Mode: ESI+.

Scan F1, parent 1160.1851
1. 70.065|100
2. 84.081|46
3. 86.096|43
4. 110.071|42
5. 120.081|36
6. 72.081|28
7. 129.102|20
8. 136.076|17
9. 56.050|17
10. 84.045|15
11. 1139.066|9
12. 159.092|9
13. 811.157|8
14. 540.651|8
Fragments with one fitting formula: 136.076 C8H10NO+, 129.102 C6H13N2O+, 120.081 C8H10N+, 110.071 C5H8N3+, 86.096 C5H12N+, 84.081 C5H10N+, 84.045 C4H6NO+, 72.081 C4H10N+, 70.065 C4H8N+, 56.050 C3H6N+. Possible markers: 136.076 (tyrosine immonium), 120.081 (phenylalanine immonium), 110.071 (histidine immonium). No confident formula. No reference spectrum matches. It comes off at 317 s.

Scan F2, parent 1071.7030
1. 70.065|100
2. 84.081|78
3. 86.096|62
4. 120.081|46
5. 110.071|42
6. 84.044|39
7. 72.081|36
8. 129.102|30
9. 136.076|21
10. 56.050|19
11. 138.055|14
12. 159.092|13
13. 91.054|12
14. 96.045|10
Fragments with one fitting formula: 138.055 C7H8NO2+, 136.076 C8H10NO+, 129.102 C6H13N2O+, 120.081 C8H10N+, 110.071 C5H8N3+, 96.045 C5H6NO+, 91.054 C7H7+, 86.096 C5H12N+, 84.081 C5H10N+, 84.044 C4H6NO+, 72.081 C4H10N+, 70.065 C4H8N+, 56.050 C3H6N+. Possible markers: 136.076 (tyrosine immonium), 120.081 (phenylalanine immonium), 110.071 (histidine immonium). No confident formula. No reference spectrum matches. It comes off at 318 s.

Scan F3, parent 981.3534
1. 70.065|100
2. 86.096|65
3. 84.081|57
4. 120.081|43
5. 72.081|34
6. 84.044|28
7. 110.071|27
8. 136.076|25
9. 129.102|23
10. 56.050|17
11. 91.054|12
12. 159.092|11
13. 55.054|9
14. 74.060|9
Fragments with one fitting formula: 159.092 C10H11N2+, 136.076 C8H10NO+, 129.102 C6H13N2O+, 120.081 C8H10N+, 110.071 C5H8N3+, 91.054 C7H7+, 86.096 C5H12N+, 84.081 C5H10N+, 84.044 C4H6NO+, 74.060 C3H8NO+, 72.081 C4H10N+, 70.065 C4H8N+, 56.050 C3H6N+, 55.054 C4H7+. Possible markers: 136.076 (tyrosine immonium), 120.081 (phenylalanine immonium), 110.071 (histidine immonium). No confident formula. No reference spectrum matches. It comes off at 318 s.

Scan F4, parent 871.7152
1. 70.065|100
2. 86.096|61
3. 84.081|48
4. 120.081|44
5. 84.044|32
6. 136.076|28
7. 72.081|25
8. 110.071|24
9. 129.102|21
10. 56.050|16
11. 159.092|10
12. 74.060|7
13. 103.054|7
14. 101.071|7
Fragments with one fitting formula: 159.092 C10H11N2+, 136.076 C8H10NO+, 129.102 C6H13N2O+, 120.081 C8H10N+, 110.071 C5H8N3+, 103.054 C8H7+, 101.071 C4H9N2O+, 86.096 C5H12N+, 84.081 C5H10N+, 84.044 C4H6NO+, 74.060 C3H8NO+, 72.081 C4H10N+, 70.065 C4H8N+, 56.050 C3H6N+. Possible markers: 136.076 (tyrosine immonium), 120.081 (phenylalanine immonium), 110.071 (histidine immonium). No confident formula. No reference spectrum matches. It comes off at 318 s.

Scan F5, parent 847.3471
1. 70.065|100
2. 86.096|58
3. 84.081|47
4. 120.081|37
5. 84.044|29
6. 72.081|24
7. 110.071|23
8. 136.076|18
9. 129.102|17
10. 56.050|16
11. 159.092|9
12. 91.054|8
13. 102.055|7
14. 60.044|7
Fragments with one fitting formula: 159.092 C10H11N2+, 136.076 C8H10NO+, 129.102 C6H13N2O+, 120.081 C8H10N+, 110.071 C5H8N3+, 102.055 C4H8NO2+, 91.054 C7H7+, 86.096 C5H12N+, 84.081 C5H10N+, 84.044 C4H6NO+, 72.081 C4H10N+, 70.065 C4H8N+, 60.044 C2H6NO+, 56.050 C3H6N+. Possible markers: 136.076 (tyrosine immonium), 120.081 (phenylalanine immonium), 110.071 (histidine immonium). No confident formula. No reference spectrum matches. It comes off at 318 s.

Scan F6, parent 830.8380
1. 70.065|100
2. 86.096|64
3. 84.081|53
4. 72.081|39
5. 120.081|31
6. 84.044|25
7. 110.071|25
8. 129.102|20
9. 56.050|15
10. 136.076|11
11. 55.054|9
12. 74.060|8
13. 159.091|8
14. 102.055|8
Fragments with one fitting formula: 159.091 C10H11N2+, 136.076 C8H10NO+, 129.102 C6H13N2O+, 120.081 C8H10N+, 110.071 C5H8N3+, 102.055 C4H8NO2+, 86.096 C5H12N+, 84.081 C5H10N+, 84.044 C4H6NO+, 74.060 C3H8NO+, 72.081 C4H10N+, 70.065 C4H8N+, 56.050 C3H6N+, 55.054 C4H7+. Possible markers: 120.081 (phenylalanine immonium), 110.071 (histidine immonium), 86.096 (leucine or isoleucine immonium). No confident formula. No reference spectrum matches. It comes off at 319 s.

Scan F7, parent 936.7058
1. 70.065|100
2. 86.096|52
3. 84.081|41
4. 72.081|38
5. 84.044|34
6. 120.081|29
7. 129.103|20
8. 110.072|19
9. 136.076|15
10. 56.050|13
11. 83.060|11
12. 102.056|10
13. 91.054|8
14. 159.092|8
Fragments with one fitting formula: 159.092 C10H11N2+, 136.076 C8H10NO+, 129.103 C6H13N2O+, 120.081 C8H10N+, 91.054 C7H7+, 86.096 C5H12N+, 84.081 C5H10N+, 84.044 C4H6NO+, 83.060 C4H7N2+, 72.081 C4H10N+, 70.065 C4H8N+, 56.050 C3H6N+. Possible markers: 120.081 (phenylalanine immonium), 86.096 (leucine or isoleucine immonium), 84.081 (lysine or pipecolate immonium). No confident formula. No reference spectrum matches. It comes off at 321 s.

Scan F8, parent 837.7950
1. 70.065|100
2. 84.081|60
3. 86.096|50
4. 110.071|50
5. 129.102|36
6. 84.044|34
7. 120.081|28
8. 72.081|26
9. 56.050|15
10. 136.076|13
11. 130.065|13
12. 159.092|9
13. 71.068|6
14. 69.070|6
Fragments with one fitting formula: 159.092 C10H11N2+, 136.076 C8H10NO+, 130.065 C9H8N+, 129.102 C6H13N2O+, 120.081 C8H10N+, 110.071 C5H8N3+, 86.096 C5H12N+, 84.081 C5H10N+, 84.044 C4H6NO+, 72.081 C4H10N+, 70.065 C4H8N+, 69.070 C5H9+, 56.050 C3H6N+. Possible markers: 120.081 (phenylalanine immonium), 110.071 (histidine immonium), 86.096 (leucine or isoleucine immonium). No confident formula. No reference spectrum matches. It comes off at 321 s.

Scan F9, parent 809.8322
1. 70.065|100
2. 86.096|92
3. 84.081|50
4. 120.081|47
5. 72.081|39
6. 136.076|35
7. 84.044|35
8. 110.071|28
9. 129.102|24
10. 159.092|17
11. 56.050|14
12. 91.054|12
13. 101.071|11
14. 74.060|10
Fragments with one fitting formula: 159.092 C10H11N2+, 136.076 C8H10NO+, 129.102 C6H13N2O+, 120.081 C8H10N+, 110.071 C5H8N3+, 101.071 C4H9N2O+, 91.054 C7H7+, 86.096 C5H12N+, 84.081 C5H10N+, 84.044 C4H6NO+, 74.060 C3H8NO+, 72.081 C4H10N+, 70.065 C4H8N+, 56.050 C3H6N+. Possible markers: 159.092 (tryptophan immonium), 136.076 (tyrosine immonium), 120.081 (phenylalanine immonium). No confident formula. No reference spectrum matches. It comes off at 322 s.

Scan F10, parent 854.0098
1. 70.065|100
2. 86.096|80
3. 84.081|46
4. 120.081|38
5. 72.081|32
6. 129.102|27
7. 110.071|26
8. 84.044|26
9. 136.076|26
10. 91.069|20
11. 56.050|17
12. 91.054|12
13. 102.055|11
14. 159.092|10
Fragments with one fitting formula: 159.092 C10H11N2+, 136.076 C8H10NO+, 129.102 C6H13N2O+, 120.081 C8H10N+, 110.071 C5H8N3+, 102.055 C4H8NO2+, 91.054 C7H7+, 86.096 C5H12N+, 84.081 C5H10N+, 84.044 C4H6NO+, 72.081 C4H10N+, 70.065 C4H8N+, 56.050 C3H6N+. Possible markers: 136.076 (tyrosine immonium), 120.081 (phenylalanine immonium), 110.071 (histidine immonium). No confident formula. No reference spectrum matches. It comes off at 322 s.

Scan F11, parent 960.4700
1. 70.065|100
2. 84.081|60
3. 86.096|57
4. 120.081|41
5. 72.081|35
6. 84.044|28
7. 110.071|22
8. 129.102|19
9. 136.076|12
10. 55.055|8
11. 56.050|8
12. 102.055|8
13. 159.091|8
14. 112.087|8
Fragments with one fitting formula: 136.076 C8H10NO+, 129.102 C6H13N2O+, 120.081 C8H10N+, 112.087 C5H10N3+, 110.071 C5H8N3+, 102.055 C4H8NO2+, 86.096 C5H12N+, 84.081 C5H10N+, 84.044 C4H6NO+, 72.081 C4H10N+, 70.065 C4H8N+, 56.050 C3H6N+, 55.055 C4H7+. Possible markers: 120.081 (phenylalanine immonium), 110.071 (histidine immonium), 86.096 (leucine or isoleucine immonium). No confident formula. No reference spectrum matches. It comes off at 323 s.

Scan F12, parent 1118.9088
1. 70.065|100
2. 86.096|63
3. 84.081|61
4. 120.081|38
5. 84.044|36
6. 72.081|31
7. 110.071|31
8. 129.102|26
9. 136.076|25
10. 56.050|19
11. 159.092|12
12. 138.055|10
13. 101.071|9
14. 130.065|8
Fragments with one fitting formula: 159.092 C10H11N2+, 138.055 C7H8NO2+, 136.076 C8H10NO+, 130.065 C9H8N+, 129.102 C6H13N2O+, 120.081 C8H10N+, 110.071 C5H8N3+, 101.071 C4H9N2O+, 86.096 C5H12N+, 84.081 C5H10N+, 84.044 C4H6NO+, 72.081 C4H10N+, 70.065 C4H8N+, 56.050 C3H6N+. Possible markers: 136.076 (tyrosine immonium), 120.081 (phenylalanine immonium), 110.071 (histidine immonium). No confident formula. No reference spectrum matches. It comes off at 324 s.

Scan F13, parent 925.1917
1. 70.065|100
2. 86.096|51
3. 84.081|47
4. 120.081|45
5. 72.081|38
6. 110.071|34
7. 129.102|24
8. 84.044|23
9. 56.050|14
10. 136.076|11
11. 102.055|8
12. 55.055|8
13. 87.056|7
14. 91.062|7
Fragments with one fitting formula: 136.076 C8H10NO+, 129.102 C6H13N2O+, 120.081 C8H10N+, 110.071 C5H8N3+, 102.055 C4H8NO2+, 87.056 C3H7N2O+, 86.096 C5H12N+, 84.081 C5H10N+, 84.044 C4H6NO+, 72.081 C4H10N+, 70.065 C4H8N+, 56.050 C3H6N+, 55.055 C4H7+. Possible markers: 120.081 (phenylalanine immonium), 110.071 (histidine immonium), 86.096 (leucine or isoleucine immonium). No confident formula. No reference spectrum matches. It comes off at 325 s.

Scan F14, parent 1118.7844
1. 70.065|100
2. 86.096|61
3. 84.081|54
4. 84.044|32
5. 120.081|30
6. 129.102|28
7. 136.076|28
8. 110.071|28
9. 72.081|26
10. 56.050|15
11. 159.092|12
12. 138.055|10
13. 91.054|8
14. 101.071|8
Fragments with one fitting formula: 159.092 C10H11N2+, 138.055 C7H8NO2+, 136.076 C8H10NO+, 129.102 C6H13N2O+, 120.081 C8H10N+, 110.071 C5H8N3+, 101.071 C4H9N2O+, 91.054 C7H7+, 86.096 C5H12N+, 84.081 C5H10N+, 84.044 C4H6NO+, 72.081 C4H10N+, 70.065 C4H8N+, 56.050 C3H6N+. Possible markers: 136.076 (tyrosine immonium), 120.081 (phenylalanine immonium), 110.071 (histidine immonium). No confident formula. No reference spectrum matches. It comes off at 326 s.

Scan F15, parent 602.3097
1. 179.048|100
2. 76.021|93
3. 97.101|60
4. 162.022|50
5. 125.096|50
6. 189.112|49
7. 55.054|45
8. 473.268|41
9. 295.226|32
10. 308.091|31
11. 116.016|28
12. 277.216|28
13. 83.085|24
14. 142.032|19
Likely formula C28H47N3O9S ([M+H]+, ion C28H48N3O9S+). (p = 0.82). It comes off at 331 s.
Peaks:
  m/z 55.054 C4H7+
  m/z 76.021 C2H6NS+
  m/z 83.085 C6H11+
  m/z 97.101 C7H13+
  m/z 116.016 C4H6NOS+
  m/z 125.096 C8H13O+
  m/z 142.032 C6H8NOS+
  m/z 162.022 C5H8NO3S+
  m/z 189.112 C9H17O4+
  m/z 277.216 C18H29O2+
  m/z 295.226 C18H31O3+
  m/z 473.268 C23H41N2O6S+

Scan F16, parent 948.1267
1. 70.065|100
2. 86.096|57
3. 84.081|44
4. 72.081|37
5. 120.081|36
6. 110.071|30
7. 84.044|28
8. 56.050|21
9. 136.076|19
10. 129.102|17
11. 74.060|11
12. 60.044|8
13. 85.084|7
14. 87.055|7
Fragments with one fitting formula: 136.076 C8H10NO+, 129.102 C6H13N2O+, 120.081 C8H10N+, 110.071 C5H8N3+, 87.055 C3H7N2O+, 86.096 C5H12N+, 84.081 C5H10N+, 84.044 C4H6NO+, 74.060 C3H8NO+, 72.081 C4H10N+, 70.065 C4H8N+, 60.044 C2H6NO+, 56.050 C3H6N+. Possible markers: 136.076 (tyrosine immonium), 120.081 (phenylalanine immonium), 110.071 (histidine immonium). No confident formula. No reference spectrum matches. It comes off at 332 s.

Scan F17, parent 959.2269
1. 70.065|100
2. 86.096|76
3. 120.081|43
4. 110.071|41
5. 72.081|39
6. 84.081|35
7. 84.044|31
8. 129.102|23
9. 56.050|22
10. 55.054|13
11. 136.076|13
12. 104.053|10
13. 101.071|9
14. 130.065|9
Fragments with one fitting formula: 136.076 C8H10NO+, 130.065 C9H8N+, 129.102 C6H13N2O+, 120.081 C8H10N+, 110.071 C5H8N3+, 101.071 C4H9N2O+, 86.096 C5H12N+, 84.081 C5H10N+, 84.044 C4H6NO+, 72.081 C4H10N+, 70.065 C4H8N+, 56.050 C3H6N+, 55.054 C4H7+. Possible markers: 120.081 (phenylalanine immonium), 110.071 (histidine immonium), 86.096 (leucine or isoleucine immonium). No confident formula. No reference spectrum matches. It comes off at 335 s.

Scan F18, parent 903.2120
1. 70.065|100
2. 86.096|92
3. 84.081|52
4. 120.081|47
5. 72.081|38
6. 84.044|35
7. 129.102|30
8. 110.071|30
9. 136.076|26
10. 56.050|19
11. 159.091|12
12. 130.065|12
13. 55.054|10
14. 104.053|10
Fragments with one fitting formula: 159.091 C10H11N2+, 136.076 C8H10NO+, 130.065 C9H8N+, 129.102 C6H13N2O+, 120.081 C8H10N+, 110.071 C5H8N3+, 86.096 C5H12N+, 84.081 C5H10N+, 84.044 C4H6NO+, 72.081 C4H10N+, 70.065 C4H8N+, 56.050 C3H6N+, 55.054 C4H7+. Possible markers: 136.076 (tyrosine immonium), 120.081 (phenylalanine immonium), 110.071 (histidine immonium). No confident formula. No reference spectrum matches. It comes off at 336 s.

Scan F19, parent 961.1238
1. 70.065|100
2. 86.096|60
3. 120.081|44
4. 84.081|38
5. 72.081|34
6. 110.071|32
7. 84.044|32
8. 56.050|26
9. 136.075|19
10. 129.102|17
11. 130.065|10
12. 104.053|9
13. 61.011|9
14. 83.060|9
Fragments with one fitting formula: 130.065 C9H8N+, 120.081 C8H10N+, 110.071 C5H8N3+, 86.096 C5H12N+, 84.081 C5H10N+, 84.044 C4H6NO+, 83.060 C4H7N2+, 72.081 C4H10N+, 70.065 C4H8N+, 56.050 C3H6N+. Possible markers: 120.081 (phenylalanine immonium), 110.071 (histidine immonium), 86.096 (leucine or isoleucine immonium). No confident formula. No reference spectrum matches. It comes off at 337 s.

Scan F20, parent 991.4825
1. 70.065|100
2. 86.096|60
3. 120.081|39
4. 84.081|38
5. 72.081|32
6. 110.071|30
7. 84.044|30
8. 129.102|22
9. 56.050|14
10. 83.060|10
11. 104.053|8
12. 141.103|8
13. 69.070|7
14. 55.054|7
Fragments with one fitting formula: 141.103 C7H13N2O+, 129.102 C6H13N2O+, 120.081 C8H10N+, 110.071 C5H8N3+, 86.096 C5H12N+, 84.081 C5H10N+, 84.044 C4H6NO+, 83.060 C4H7N2+, 72.081 C4H10N+, 70.065 C4H8N+, 69.070 C5H9+, 56.050 C3H6N+, 55.054 C4H7+. Possible markers: 120.081 (phenylalanine immonium), 110.071 (histidine immonium), 86.096 (leucine or isoleucine immonium). No confident formula. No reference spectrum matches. It comes off at 339 s.

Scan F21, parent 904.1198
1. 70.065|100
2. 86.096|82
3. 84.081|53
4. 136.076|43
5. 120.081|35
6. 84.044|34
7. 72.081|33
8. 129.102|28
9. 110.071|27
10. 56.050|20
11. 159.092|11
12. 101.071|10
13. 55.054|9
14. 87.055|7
Fragments with one fitting formula: 159.092 C10H11N2+, 136.076 C8H10NO+, 129.102 C6H13N2O+, 120.081 C8H10N+, 110.071 C5H8N3+, 101.071 C4H9N2O+, 87.055 C3H7N2O+, 86.096 C5H12N+, 84.081 C5H10N+, 84.044 C4H6NO+, 72.081 C4H10N+, 70.065 C4H8N+, 56.050 C3H6N+, 55.054 C4H7+. Possible markers: 136.076 (tyrosine immonium), 120.081 (phenylalanine immonium), 110.071 (histidine immonium). No confident formula. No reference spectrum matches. It comes off at 361 s.

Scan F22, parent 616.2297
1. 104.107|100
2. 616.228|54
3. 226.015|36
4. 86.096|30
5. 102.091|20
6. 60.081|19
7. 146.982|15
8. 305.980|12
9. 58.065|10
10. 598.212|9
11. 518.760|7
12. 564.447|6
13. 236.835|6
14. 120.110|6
Fragments with one fitting formula: 104.107 C5H14NO+, 102.091 C5H12NO+, 86.096 C5H12N+, 60.081 C3H10N+, 58.065 C3H8N+. Possible markers: 104.107 (choline), 86.096 (leucine or isoleucine immonium). No confident formula. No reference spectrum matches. It comes off at 429 s.

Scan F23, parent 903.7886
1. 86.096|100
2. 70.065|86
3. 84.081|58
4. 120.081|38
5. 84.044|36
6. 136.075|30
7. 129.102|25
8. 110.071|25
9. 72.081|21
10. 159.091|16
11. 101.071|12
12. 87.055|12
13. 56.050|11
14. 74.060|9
Fragments with one fitting formula: 159.091 C10H11N2+, 136.075 C8H10NO+, 129.102 C6H13N2O+, 120.081 C8H10N+, 110.071 C5H8N3+, 101.071 C4H9N2O+, 87.055 C3H7N2O+, 86.096 C5H12N+, 84.081 C5H10N+, 84.044 C4H6NO+, 74.060 C3H8NO+, 72.081 C4H10N+, 70.065 C4H8N+, 56.050 C3H6N+. Possible markers: 159.091 (tryptophan immonium), 136.075 (tyrosine immonium), 120.081 (phenylalanine immonium). No confident formula. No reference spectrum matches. It comes off at 430 s.

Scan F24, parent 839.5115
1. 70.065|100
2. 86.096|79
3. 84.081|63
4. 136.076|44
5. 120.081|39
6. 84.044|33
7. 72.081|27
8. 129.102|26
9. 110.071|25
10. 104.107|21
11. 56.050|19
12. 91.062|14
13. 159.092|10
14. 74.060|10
Fragments with one fitting formula: 159.092 C10H11N2+, 136.076 C8H10NO+, 129.102 C6H13N2O+, 120.081 C8H10N+, 110.071 C5H8N3+, 104.107 C5H14NO+, 86.096 C5H12N+, 84.081 C5H10N+, 84.044 C4H6NO+, 74.060 C3H8NO+, 72.081 C4H10N+, 70.065 C4H8N+, 56.050 C3H6N+. Possible markers: 136.076 (tyrosine immonium), 120.081 (phenylalanine immonium), 110.071 (histidine immonium). No confident formula. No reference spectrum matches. It comes off at 443 s.

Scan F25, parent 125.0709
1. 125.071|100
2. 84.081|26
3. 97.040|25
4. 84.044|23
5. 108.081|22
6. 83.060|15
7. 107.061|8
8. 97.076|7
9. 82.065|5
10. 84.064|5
The ion is C6H9N2O+. (p = 0.97). It comes off at 583 s.
Peaks:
  m/z 82.065 C5H8N+
  m/z 83.060 C4H7N2+
  m/z 84.044 C4H6NO+
  m/z 97.040 C4H5N2O+
  m/z 97.076 C5H9N2+
  m/z 107.061 C6H7N2+
  m/z 125.071 C6H9N2O+ precursor

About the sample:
Source: Mus musculus
MS platform: Q Exactive
Run details: material: liver; genotype: Baat knockout; extract: 70% methanol
Dataset: BAAT knockout mouse metabolome
